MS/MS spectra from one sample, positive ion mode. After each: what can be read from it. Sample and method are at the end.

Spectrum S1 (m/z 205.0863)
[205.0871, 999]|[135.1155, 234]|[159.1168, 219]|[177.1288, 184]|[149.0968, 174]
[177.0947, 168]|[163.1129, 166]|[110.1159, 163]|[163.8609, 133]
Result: Tentative composition C12H13O3+. RT 1437 s.

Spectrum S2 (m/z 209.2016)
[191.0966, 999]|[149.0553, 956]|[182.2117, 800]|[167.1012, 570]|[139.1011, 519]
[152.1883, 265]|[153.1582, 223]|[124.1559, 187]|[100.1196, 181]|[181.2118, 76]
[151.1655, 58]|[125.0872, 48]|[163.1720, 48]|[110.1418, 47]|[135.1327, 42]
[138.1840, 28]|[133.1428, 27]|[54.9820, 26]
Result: Tentative composition C13H25N2+. This scan alone may not settle the call. Much of the strong signal is not assigned to this ion. RT 1433 s.

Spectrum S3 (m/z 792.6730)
[262.2539, 999] C18H32N+|[250.2540, 110] C17H32N+|[280.2646, 109] C18H34NO+|[264.2694, 75] C18H34N+|[614.6259, 48] C42H80NO+
[630.6206, 38]|[612.6098, 30]|[368.3904, 27]|[600.6104, 16]|[792.6760, 14] precursor
Result: Tentatively the lipid HexCer 42:2;O2 (C48H91NO8, [M+H-H2O]+). RT 1412 s.

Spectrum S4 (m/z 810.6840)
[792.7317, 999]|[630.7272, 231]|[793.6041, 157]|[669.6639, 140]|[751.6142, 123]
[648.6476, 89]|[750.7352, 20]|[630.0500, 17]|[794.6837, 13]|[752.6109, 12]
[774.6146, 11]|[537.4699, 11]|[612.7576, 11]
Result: Tentative composition C48H92NO8+. This scan alone may not settle the call. Much of the strong signal is not assigned to this ion. RT 1412 s.

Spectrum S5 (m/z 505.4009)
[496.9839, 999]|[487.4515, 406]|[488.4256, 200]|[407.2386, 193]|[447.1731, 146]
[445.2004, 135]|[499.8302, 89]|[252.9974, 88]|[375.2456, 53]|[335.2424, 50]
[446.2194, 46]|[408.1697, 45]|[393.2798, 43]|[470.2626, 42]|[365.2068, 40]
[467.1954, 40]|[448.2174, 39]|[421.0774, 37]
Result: Tentative composition C30H53N2O4+. This scan alone may not settle the call. Much of the strong signal is not assigned to this ion. RT 1415 s.

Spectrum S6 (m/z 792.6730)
[612.5916, 999] C38H78NO4+|[262.2304, 411] C18H30O+•|[630.6047, 342] C38H80NO5+|[614.5860, 123]|[792.6649, 55] precursor
[600.5800, 36]|[264.2081, 25]|[368.3578, 22]|[442.3469, 11]|[280.2253, 10]
Result: Tentatively the lipid HexCer 42:2;O2 (C48H91NO8, [M+H-H2O]+). This scan alone may not settle the call. RT 1413 s.

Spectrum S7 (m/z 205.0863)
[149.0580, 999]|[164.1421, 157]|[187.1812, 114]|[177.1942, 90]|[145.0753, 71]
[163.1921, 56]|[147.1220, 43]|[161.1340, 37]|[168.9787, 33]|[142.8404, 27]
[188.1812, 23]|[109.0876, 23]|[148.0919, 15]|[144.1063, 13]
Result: Tentative composition C12H13O3+. This scan alone may not settle the call. Much of the strong signal is not assigned to this ion. RT 1409 s.

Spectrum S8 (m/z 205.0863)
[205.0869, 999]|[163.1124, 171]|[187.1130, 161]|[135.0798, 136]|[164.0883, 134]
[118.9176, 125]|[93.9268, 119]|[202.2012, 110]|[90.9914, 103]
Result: The ion is C12H13O3+. This scan alone may not settle the call. RT 1418 s.

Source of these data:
Organism: Homo sapiens
MS platform: LTQ Velos ETD
Sample: method: LC-MS/MS lipidomics, positive mode; clinical group: reference population, no known metabolic disease; material: cerebrospinal fluid
Study: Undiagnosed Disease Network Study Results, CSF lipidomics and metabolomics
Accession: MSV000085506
